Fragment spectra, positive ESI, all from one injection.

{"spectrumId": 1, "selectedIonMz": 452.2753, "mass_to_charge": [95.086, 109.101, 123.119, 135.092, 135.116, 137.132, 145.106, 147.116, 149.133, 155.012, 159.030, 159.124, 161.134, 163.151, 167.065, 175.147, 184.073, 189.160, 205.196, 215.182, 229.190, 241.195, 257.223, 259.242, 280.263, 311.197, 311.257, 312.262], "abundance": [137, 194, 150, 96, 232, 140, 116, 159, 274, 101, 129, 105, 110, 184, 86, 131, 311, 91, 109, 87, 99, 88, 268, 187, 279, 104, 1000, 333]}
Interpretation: Tentative composition C21H43NO7P+. tR 5.6 min.

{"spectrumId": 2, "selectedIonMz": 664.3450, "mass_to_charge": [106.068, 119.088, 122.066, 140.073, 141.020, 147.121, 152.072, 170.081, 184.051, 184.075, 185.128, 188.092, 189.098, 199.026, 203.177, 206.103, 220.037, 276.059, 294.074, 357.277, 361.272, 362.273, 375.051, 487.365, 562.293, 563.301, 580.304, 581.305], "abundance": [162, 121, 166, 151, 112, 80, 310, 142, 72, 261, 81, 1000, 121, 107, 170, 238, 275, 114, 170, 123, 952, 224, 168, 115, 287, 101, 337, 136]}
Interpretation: Likely formula C31H54NO12P ([M+H]+, ion C31H55NO12P+). tR 5.6 min.
Peak assignments: 152.072 C8H10NO2+ | 170.081 C8H12NO3+ | 184.075 C5H15NO4P+ | 188.092 C8H14NO4+ | 206.103 C8H16NO5+ | 220.037 C7H11NO5P+ | 294.074 C10H17NO7P+ | 487.365 C27H51O7+ | 562.293 C30H45NO7P+ | 563.301 C27H48O10P+ | 580.304 C30H47NO8P+ (loss of CH8O4)
Candidates for C31H54NO12P [M+H]+, with the chance of each: 0.13 CCCCCC=CCC=CCC=CCC=CCCCC(=O)OC(CO)COP(=O)(O)OCCNCC1(O)OCC(O)C(O)C1O (in silico) | 0.06 CCCCCC=CCC=CCC=CCC=CCCCC(=O)OCC(O)COP(=O)(O)OCCNCC1(O)OCC(O)C(O)C1O (in silico) | 0.81 other

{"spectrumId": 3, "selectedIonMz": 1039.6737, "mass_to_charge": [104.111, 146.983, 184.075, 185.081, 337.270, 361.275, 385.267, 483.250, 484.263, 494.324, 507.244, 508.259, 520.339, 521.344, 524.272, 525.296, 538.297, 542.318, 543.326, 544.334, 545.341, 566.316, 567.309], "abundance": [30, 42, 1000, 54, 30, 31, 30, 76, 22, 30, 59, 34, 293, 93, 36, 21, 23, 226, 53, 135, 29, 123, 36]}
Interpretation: Tentative composition C52H101N2O14P2+. tR 5.7 min.
Peak assignments: 184.075 C5H15NO4P+

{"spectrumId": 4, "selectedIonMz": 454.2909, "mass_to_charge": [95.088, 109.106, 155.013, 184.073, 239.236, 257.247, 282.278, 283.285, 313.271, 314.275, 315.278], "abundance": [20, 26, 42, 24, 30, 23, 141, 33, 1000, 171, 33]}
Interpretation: Composition C21H45NO7P+; not identified further. This scan alone may not settle the call. tR 5.8 min.

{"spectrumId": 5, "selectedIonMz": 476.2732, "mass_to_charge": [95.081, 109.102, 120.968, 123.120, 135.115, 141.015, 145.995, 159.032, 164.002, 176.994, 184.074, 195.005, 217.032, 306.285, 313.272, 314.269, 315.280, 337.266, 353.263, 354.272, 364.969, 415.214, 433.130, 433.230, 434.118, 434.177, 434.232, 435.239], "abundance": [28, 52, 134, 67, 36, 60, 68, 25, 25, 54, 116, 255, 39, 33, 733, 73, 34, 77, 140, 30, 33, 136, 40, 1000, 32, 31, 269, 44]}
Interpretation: Composition C21H44NNaO7P+; not identified further. This scan alone may not settle the call. tR 5.9 min.

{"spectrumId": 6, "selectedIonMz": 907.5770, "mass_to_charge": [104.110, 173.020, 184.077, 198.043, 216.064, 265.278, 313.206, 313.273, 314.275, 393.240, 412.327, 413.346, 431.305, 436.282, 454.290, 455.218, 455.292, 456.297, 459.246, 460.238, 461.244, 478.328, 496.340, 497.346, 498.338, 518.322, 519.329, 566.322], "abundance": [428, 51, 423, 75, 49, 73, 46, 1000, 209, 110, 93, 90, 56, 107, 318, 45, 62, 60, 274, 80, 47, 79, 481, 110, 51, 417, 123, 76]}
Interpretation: A weak lead: LPE 16:0, C21H44NO7P, [2M+H]+. This ion alone may not settle the call. tR 5.9 min.
Peak assignments: 173.020 C5H5N2O5+ | 184.077 C12H10NO+ | 216.064 C5H15NO6P+ | 313.273 C19H37O3+ | 436.282 C21H43NO6P+ | 498.338 C34H44NO2+ | 566.322 C23H54NO10P2+

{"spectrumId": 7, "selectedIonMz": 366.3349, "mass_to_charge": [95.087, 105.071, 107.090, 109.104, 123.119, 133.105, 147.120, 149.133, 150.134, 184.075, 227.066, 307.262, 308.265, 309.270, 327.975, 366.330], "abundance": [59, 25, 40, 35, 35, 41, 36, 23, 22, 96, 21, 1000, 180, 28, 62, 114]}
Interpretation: Composition C23H44NO2+; not identified further. This scan alone may not settle the call. tR 6.0 min.

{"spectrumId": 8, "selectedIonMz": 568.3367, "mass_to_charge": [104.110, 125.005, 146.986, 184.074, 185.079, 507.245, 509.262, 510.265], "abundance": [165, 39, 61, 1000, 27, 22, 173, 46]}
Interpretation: Tentative composition C28H52NNaO7P+. Likely class: Glycerophospholipids. This scan alone may not settle the call. tR 6.0 min.

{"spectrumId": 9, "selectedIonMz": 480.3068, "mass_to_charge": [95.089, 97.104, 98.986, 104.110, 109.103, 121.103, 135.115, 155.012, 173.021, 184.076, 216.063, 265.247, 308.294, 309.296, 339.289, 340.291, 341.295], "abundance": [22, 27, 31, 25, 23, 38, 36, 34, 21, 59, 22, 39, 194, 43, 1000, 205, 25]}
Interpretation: Composition C23H47NO7P+; not identified further. This scan alone may not settle the call. tR 6.0 min.

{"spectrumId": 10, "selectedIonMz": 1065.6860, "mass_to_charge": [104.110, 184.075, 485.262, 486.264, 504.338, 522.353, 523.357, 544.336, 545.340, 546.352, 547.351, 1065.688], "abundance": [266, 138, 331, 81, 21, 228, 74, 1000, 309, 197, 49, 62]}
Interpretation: Composition C52H104N2NaO14P2+; not identified further. Some main peaks are unassigned, so the spectrum may be mixed. tR 6.1 min.

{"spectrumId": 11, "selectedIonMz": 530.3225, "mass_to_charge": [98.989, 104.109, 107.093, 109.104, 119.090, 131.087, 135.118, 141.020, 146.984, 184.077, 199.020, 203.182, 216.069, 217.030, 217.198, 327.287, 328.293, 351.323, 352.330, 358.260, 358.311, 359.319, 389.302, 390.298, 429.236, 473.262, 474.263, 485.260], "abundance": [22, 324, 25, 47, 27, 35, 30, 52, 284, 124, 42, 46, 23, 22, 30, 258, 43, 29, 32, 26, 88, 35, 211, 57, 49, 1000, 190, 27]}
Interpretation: Composition C27H49NO7P+; not identified further. This scan alone may not settle the call. tR 6.1 min.

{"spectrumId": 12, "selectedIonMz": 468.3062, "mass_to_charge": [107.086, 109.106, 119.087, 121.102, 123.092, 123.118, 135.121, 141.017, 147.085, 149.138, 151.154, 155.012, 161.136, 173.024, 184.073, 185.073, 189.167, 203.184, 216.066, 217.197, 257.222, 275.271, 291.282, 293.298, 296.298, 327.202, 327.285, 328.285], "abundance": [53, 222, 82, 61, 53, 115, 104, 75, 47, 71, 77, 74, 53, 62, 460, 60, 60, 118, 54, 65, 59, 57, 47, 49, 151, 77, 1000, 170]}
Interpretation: Composition C22H47NO7P+; not identified further. tR 6.1 min.

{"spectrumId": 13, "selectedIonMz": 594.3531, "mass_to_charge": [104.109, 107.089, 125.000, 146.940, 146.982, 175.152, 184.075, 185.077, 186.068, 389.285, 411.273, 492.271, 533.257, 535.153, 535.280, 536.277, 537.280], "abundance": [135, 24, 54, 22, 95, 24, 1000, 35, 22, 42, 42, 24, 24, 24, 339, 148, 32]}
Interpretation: Composition C30H54NNaO7P+; not identified further. This scan alone may not settle the call. tR 6.2 min.

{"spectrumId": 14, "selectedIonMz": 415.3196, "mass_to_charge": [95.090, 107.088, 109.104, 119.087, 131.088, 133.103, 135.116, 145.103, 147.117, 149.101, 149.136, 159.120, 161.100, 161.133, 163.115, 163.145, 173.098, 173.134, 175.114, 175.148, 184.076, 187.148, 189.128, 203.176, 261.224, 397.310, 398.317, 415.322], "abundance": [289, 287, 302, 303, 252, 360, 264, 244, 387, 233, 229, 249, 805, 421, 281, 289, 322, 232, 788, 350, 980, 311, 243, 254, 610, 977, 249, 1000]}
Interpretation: Neutral losses: H2O to 397.310. Fragments with one fitting formula: 161.133 C12H17+, 147.117 C11H15+. tR 6.2 min.

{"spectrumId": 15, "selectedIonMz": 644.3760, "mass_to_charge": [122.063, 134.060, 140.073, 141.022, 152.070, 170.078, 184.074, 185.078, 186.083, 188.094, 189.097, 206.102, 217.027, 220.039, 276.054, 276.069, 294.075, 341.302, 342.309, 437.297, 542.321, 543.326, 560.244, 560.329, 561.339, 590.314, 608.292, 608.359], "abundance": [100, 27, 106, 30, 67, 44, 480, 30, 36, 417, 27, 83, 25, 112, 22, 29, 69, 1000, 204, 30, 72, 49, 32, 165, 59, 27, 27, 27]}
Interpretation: Tentative composition C29H59NO12P+. This scan alone may not settle the call. tR 6.2 min.

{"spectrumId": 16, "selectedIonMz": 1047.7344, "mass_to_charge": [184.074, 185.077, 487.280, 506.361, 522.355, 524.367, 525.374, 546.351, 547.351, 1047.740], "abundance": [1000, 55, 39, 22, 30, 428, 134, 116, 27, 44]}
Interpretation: Tentative composition C52H109N2O14P2+. Likely class: Glycerophospholipids. tR 6.3 min.
Peak assignments: 184.074 C5H15NO4P+

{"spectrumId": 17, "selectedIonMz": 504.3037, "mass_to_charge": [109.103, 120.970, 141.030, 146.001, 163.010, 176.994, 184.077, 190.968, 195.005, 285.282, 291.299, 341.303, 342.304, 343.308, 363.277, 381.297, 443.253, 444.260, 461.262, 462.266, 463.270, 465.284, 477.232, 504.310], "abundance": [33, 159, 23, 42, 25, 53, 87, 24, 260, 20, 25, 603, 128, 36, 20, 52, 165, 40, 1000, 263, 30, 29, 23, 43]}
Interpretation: A weak lead: LPE 18:0, C23H48NO7P, [M+Na]+. tR 6.4 min.

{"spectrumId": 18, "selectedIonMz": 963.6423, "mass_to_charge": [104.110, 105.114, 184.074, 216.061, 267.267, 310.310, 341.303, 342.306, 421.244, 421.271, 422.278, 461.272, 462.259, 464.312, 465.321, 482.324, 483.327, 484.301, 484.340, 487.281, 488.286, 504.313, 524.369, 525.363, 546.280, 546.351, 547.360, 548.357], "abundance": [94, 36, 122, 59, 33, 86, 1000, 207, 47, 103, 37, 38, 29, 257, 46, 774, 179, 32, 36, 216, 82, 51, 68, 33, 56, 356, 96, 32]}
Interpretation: Composition C46H97N2O14P2+; not identified further. tR 6.4 min.

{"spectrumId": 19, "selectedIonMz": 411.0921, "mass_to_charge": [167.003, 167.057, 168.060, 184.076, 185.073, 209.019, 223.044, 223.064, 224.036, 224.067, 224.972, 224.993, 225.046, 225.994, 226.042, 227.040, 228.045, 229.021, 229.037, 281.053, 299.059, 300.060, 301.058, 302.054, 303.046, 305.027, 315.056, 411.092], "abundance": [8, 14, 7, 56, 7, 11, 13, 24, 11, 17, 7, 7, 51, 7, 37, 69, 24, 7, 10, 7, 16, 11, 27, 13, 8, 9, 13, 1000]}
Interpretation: Candidate ion formulas, none certain: C20H16FN4O3S+ 0.83. Assuming C20H16FN4O3S+: main product ions: 315.056 C14H11N4O3S+, 209.019 C9H6FN2OS+, 185.073 C8H10FN2O2+, 168.060 C7H10N3S+. tR 6.4 min.

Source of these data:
Source given for the study: animalia
Instrument: maXis
Preparation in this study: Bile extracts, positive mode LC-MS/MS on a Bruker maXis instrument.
Material: bile
Method: positive mode LC-MS/MS, maXis
Dataset: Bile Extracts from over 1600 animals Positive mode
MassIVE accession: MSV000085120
